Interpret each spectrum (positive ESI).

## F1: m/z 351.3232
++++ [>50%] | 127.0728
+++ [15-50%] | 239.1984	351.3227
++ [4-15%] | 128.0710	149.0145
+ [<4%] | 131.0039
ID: Ion C19H39N6+, likely [M+H]+ of C19H38N6; structure open. This scan alone may not settle the call. RT 406 s.
Chance of each structure for C19H38N6 [M+H]+: CC(C)(C)CC(C)(C)Nc1nc(N)nc(NC(C)(C)CC(C)(C)C)n1 (in silico), p=0.11; CCC(C)(C)C(C)(C)N(c1nc(N)nc(N)n1)C(C)(C)C(C)(C)CC, p=0.04; not listed, p=0.85

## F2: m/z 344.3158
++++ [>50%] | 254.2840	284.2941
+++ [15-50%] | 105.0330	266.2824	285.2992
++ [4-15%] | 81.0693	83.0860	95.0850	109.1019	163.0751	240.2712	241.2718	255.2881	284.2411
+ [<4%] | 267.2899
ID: Tentatively the lipid Cer 20:0;O2 (C20H41NO3, [M+H]+). RT 438 s.
Peaks: 81.0693 = C6H9+; 83.0860 = C6H11+; 95.0850 = C7H11+; 109.1019 = C8H13+; 254.2840 = C17H36N+ (C3H6O3 lost); 284.2941 = C18H38NO+ (C2H4O2 lost)

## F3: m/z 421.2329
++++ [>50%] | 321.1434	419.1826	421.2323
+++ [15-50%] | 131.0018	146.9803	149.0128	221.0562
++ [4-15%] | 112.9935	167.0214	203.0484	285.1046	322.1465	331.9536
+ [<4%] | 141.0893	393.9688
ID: The ion is C18H39NaO7P+. This scan alone may not settle the call. RT 439 s.

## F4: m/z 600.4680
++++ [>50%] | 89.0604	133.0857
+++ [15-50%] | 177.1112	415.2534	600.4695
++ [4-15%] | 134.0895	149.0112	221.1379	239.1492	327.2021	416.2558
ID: Likely Polidocanol, CCCCCCCCCCCCOCCOCCOCCOCCOCCOCCOCCOCCOCCO or a close isomer (C30H62O10, [M+NH4]+). Class: Organooxygen compounds. RT 465 s.
Chance of each structure for C30H62O10 [M+NH4]+: Polidocanol, CCCCCCCCCCCCOCCOCCOCCOCCOCCOCCOCCOCCOCCO, p=0.73; not listed, p=0.27
Peaks: 89.0604 = C4H9O2+; 133.0857 = C6H13O3+; 177.1112 = C8H17O4+; 221.1379 = C10H21O5+; 239.1492 = C10H23O6+; 415.2534 = C18H39O10+; 600.4695 = C30H66NO10+ precursor

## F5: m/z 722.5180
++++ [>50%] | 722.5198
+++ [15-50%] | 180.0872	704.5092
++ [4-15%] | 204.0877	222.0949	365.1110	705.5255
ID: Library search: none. No formula scored well. RT 473 s.

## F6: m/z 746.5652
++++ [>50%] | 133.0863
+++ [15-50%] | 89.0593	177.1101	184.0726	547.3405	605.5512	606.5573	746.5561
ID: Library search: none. No formula scored well. By mass alone: 133.0863 C6H13O3+, 89.0593 C4H9O2+. Possible markers: 133.0863 (polyethylene glycol unit), 89.0593 (polyethylene glycol unit). RT 484 s.

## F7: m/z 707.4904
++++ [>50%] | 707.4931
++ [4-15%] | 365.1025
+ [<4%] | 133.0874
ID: Best ion formula, uncertain: C35H72NaO12+. This ion alone may not settle the call. RT 486 s.

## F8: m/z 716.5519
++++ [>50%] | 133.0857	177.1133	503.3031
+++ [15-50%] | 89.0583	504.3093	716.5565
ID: Ion C36H78NO12+, likely [M+NH4]+ of C36H74O12; structure open. Class: Organooxygen compounds. This scan alone may not settle the call. RT 506 s.
Chance of each structure for C36H74O12 [M+NH4]+: CCCCCCCCCCCCCCOCCOCCOCCOCCOCCOCCOCCOCCOCCOCCOCCO, p=0.33; not listed, p=0.67
Peaks: 133.0857 = C6H13O3+; 503.3031 = C22H47O12+; 716.5565 = C36H78NO12+ precursor

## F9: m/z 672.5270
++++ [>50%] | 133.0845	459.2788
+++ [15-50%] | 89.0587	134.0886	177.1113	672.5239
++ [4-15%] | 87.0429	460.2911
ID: Ion C34H74NO11+, likely [M+NH4]+ of C34H70O11; structure open. Class: Organooxygen compounds. This scan alone may not settle the call. RT 507 s.
Chance of each structure for C34H70O11 [M+NH4]+: CCCCCCCCCCCCCCOCCOCCOCCOCCOCCOCCOCCOCCOCCOCCO, p=0.35; not listed, p=0.65
Peaks: 87.0429 = C4H7O2+; 89.0587 = C4H9O2+; 177.1113 = C8H17O4+; 459.2788 = C20H43O11+; 672.5239 = C34H74NO11+ precursor

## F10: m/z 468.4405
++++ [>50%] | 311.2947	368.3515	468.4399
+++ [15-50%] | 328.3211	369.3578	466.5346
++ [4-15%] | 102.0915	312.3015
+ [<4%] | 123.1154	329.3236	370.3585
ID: Tentatively CCCCCCCCCCCCCCCCCC(=O)OCCN1C(C)(C)CC(O)CC1(C)C or a related isomer (C29H57NO3, [M+H]+). Class: Fatty Acyls. RT 513 s.
Chance of each structure for C29H57NO3 [M+H]+: CCCCCCCCCCCCCCCCCC(=O)OCCN1C(C)(C)CC(O)CC1(C)C, p=0.62; not listed, p=0.38
Peaks: 102.0915 = C5H12NO+; 311.2947 = C20H39O2+; 328.3211 = C20H42NO2+; 368.3515 = C23H46NO2+; 468.4399 = C29H58NO3+ precursor

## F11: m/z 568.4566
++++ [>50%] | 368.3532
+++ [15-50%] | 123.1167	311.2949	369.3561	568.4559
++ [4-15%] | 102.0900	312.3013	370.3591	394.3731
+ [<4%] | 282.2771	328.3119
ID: Best ion formula, uncertain: C33H62NO6+. RT 517 s.

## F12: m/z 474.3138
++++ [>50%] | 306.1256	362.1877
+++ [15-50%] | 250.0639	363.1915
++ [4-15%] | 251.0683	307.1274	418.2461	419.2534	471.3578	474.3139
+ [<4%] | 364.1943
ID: Best ion formula, uncertain: C28H45NO3P+. RT 548 s.
Chance of each structure for C28H44NO3P [M+H]+: CC(C)(C)c1ccc(OP(N)(=O)Oc2ccc(C(C)(C)C)cc2C(C)(C)C)c(C(C)(C)C)c1 (in silico), p=0.18; not listed, p=0.82
Peaks: 306.1256 = C16H21NO3P+; 362.1877 = C20H29NO3P+; 474.3139 = C28H45NO3P+ precursor

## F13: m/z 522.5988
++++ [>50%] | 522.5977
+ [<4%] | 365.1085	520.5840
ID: Best ion formula, uncertain: C36H76N+. This scan alone may not settle the call. RT 556 s.

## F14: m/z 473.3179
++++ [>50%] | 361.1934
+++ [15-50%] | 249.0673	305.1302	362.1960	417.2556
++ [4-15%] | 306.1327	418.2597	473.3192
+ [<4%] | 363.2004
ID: Ion C29H46O3P+, likely [M+H]+ of C29H45O3P; structure open. RT 588 s.

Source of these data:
Source given for the study: food metagenome
Mass spectrometer: maXis
Study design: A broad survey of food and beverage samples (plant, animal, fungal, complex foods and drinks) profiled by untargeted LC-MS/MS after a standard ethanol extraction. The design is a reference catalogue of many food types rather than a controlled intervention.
Setting: liquid
Method: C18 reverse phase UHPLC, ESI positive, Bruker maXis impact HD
Material: beverage
Extract: ethanol-water (9:1)
Food category: beverage_alcoholic
Study: GFOP - Food - Beverage - Data set 1
Tags: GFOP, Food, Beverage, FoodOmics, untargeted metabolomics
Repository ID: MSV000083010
